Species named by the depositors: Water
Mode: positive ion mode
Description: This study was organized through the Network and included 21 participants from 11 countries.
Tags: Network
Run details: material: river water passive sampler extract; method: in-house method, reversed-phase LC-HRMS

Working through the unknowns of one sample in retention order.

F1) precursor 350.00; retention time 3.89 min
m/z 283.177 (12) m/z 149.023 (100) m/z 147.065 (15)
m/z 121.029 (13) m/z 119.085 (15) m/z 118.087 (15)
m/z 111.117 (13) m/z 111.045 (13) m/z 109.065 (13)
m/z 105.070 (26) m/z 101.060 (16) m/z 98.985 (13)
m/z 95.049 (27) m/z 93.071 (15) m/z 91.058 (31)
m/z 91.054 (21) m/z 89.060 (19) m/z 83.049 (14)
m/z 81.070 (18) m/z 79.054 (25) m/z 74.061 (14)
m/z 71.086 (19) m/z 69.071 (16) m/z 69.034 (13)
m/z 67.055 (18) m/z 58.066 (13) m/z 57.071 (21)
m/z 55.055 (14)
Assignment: By mass alone: 111.117 C8H15+, 109.065 C7H9O+, 101.060 C5H9O2+, 95.049 C6H7O+, 91.054 C7H7+, 89.060 C4H9O2+, 83.049 C5H7O+, 81.070 C6H9+, 79.054 C6H7+, 74.061 C3H8NO+. Commonly read as 91.054 (benzyl or tropylium), 89.060 (polyethylene glycol unit), though other structures fit.

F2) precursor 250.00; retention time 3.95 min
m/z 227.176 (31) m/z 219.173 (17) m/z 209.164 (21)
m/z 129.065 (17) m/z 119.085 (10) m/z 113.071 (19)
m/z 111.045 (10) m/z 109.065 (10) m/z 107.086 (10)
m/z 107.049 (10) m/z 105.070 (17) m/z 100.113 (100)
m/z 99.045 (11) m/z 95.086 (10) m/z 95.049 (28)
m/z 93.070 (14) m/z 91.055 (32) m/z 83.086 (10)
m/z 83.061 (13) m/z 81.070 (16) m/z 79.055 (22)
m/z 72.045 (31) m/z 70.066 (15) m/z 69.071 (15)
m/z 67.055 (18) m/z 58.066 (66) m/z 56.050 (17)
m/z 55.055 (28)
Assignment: By mass alone: 95.049 C6H7O+.

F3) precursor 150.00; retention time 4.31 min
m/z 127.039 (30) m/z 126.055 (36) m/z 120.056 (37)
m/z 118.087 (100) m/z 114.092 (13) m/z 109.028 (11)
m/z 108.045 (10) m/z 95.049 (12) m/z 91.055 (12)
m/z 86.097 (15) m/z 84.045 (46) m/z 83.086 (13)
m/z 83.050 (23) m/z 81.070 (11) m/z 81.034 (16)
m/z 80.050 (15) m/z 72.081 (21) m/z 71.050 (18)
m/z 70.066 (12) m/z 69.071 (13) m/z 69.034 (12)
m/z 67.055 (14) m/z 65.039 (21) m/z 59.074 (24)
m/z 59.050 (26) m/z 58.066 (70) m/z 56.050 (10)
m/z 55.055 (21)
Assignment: Unknown.
